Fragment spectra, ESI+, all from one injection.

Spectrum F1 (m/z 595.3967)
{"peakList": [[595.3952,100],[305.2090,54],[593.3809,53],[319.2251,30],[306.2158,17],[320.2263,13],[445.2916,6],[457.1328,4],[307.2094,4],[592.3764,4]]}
Candidate ion formulas, none certain: C32H55N2O8+ (89% of fragment height). Observed at 6.8 min.

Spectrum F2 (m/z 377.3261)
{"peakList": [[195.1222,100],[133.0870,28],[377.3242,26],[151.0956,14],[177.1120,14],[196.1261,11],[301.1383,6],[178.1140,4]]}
Tentatively 2-[2-[2-(2-tridecoxyethoxy)ethoxy]ethoxy]ethanol, CCCCCCCCCCCCCOCCOCCOCCOCCO or a related isomer (C21H44O5, [M+H]+). Confidence 0.57. Observed at 7.2 min.
Fragment ions: 377.3242: precursor | 195.1222: C8H19O5+ | 151.0956: C6H15O4+
Candidates for C21H44O5 [M+H]+, with the chance of each: 2-[2-[2-(2-tridecoxyethoxy)ethoxy]ethoxy]ethanol, CCCCCCCCCCCCCOCCOCCOCCOCCO (57%) | other (43%)

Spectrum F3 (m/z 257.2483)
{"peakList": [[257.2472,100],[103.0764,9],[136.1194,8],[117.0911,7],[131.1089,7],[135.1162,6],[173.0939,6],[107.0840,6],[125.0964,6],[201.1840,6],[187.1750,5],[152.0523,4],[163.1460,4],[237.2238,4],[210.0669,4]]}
Ion C16H33O2+, likely [M+H]+ of C16H32O2; structure open. Observed at 8.7 min.

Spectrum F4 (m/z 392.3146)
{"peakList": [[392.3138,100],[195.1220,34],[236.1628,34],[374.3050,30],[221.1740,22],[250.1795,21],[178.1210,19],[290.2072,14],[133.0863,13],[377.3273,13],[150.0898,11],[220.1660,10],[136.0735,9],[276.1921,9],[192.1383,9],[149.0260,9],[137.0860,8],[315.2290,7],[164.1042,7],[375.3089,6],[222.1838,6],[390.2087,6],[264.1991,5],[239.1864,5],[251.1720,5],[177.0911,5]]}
Ion formula probably C24H42NO3+. A better scan would help confirm this. Observed at 7.4 min.

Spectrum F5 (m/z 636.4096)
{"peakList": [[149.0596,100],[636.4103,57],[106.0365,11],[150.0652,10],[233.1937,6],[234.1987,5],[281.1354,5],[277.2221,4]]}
Ion C35H58NO9+, likely [M+NH4]+ of C35H54O9; structure open. Confidence 0.87. Observed at 8.0 min.
Fragment ions: 636.4103: precursor | 149.0596: C9H9O2+
Candidates for C35H54O9 [M+NH4]+, with the chance of each: CC(C)(C)CC(C)(C)c1ccc(OCCOCCOCCOCCOCCOCCOCCOC(=O)c2ccccc2)cc1 (in silico) (17%) | CCCCCCCCc1ccc(OCCOCCOCCOCCOCCOCCOCCOC(=O)c2ccccc2)cc1 (4%) | other (79%)

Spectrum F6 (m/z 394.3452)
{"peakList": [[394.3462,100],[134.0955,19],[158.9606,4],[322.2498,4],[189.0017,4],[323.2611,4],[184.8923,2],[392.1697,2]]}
Likely DODPA, CC(C)(C)CC(C)(C)c1ccc(Nc2ccc(C(C)(C)CC(C)(C)C)cc2)cc1 (C28H43N, [M+H]+). Likely class: Benzene and substituted derivatives. A better scan would help confirm this. Confidence 0.74. Observed at 11.0 min.
Fragment ions: 394.3462: precursor | 323.2611: C23H33N+• | 134.0955: C9H12N+
Candidates for C28H43N [M+H]+, with the chance of each: DODPA, CC(C)(C)CC(C)(C)c1ccc(Nc2ccc(C(C)(C)CC(C)(C)C)cc2)cc1 (74%) | CCC(C)CC(C)(C)c1ccc(Nc2ccc(C(C)(C)CC(C)(C)C)cc2)cc1 (4%) | other (22%)

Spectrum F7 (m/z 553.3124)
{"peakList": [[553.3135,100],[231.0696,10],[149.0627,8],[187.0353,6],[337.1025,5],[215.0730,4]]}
The ion is C31H46NaO7+. Another ion of the same compound would help confirm this. Observed at 8.2 min.

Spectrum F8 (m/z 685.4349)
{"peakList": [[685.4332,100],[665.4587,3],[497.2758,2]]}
Ion formula probably C42H63NaO4P+. Another ion of the same compound would help confirm this. Observed at 11.3 min.

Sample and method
Organism: Cyanobacteria
Acquired on: maXis
Study: Cyanobacteria Plate 32 33 34
Accession: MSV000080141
